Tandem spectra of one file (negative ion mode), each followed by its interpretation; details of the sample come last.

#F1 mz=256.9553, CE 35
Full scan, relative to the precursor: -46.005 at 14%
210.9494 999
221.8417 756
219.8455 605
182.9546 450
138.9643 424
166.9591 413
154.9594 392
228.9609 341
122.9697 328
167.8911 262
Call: Reads as inorganic or metal-containing ion. It comes off at 388 s.

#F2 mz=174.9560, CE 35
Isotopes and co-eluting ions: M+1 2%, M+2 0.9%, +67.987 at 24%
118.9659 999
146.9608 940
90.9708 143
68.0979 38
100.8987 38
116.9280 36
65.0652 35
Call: Likely calcium adduct ion: CaC3H3O6-. It comes off at 388 s.

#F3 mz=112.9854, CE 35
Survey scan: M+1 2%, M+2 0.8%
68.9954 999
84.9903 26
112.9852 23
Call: Likely Trifluoroacetic acid, O=C(O)C(F)(F)F (C2HF3O2, [M-H]-). Likely class: Carboxylic acids and derivatives. It comes off at 388 s.
Ranked candidates for C2HF3O2 [M-H]-: Trifluoroacetic acid, O=C(O)C(F)(F)F, p=0.77; other, p=0.23
Peaks: 112.9852 = C2F3O2- (precursor); 68.9954 = CF3-

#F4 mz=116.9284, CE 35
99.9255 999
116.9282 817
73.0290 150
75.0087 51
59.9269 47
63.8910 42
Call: Not annotated. It comes off at 390 s.

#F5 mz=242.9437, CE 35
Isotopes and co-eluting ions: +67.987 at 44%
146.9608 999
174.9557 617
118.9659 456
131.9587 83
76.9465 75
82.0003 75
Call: Reads as inorganic or metal-containing ion. A better scan would help confirm this. It comes off at 388 s.

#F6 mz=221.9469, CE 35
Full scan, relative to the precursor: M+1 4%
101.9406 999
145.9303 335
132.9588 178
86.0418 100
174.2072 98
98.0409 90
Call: Reads as inorganic or metal-containing ion. A better scan would help confirm this. It comes off at 390 s.

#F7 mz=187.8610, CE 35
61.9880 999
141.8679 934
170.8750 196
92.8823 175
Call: Reads as inorganic or metal-containing ion. A better scan would help confirm this. It comes off at 389 s.

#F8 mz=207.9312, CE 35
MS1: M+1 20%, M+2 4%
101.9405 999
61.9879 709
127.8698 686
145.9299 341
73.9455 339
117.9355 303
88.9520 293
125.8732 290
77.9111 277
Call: Reads as inorganic or metal-containing ion. It comes off at 387 s.

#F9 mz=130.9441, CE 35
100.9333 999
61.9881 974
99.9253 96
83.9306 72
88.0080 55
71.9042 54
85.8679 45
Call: Reads as inorganic or metal-containing ion. The spectrum may be mixed. It comes off at 387 s.

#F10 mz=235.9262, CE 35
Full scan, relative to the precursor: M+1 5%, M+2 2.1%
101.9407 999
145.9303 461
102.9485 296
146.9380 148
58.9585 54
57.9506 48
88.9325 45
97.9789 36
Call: Reads as inorganic or metal-containing ion. It comes off at 388 s.

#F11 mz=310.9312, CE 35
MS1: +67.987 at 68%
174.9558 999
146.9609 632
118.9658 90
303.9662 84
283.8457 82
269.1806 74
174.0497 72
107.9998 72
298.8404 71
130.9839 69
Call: Reads as inorganic or metal-containing ion. It comes off at 387 s.

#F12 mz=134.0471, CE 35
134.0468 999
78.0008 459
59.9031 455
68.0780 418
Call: Tentative composition C5H4N5-. Much of the strong signal is not assigned to this ion. It comes off at 389 s.

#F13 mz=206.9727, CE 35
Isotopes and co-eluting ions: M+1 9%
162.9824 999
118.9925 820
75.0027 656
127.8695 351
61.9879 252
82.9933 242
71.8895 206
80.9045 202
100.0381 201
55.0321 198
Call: Reads as inorganic or metal-containing ion. A better scan would help confirm this. It comes off at 387 s.

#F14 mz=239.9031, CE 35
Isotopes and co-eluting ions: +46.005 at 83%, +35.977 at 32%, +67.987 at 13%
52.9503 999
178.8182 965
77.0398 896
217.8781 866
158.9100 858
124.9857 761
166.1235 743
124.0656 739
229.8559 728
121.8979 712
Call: Reads as inorganic or metal-containing ion. It comes off at 387 s.

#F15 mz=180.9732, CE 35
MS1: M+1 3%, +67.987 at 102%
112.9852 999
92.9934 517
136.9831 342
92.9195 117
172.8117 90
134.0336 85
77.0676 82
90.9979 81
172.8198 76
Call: Reads as inorganic or metal-containing ion. It comes off at 390 s.

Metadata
Species: Vibrio cholerae
MS platform: Thermo Fusion Orbitrap
Method: rp neg
Material: bacterial cells
Strain: N16961 background
Sample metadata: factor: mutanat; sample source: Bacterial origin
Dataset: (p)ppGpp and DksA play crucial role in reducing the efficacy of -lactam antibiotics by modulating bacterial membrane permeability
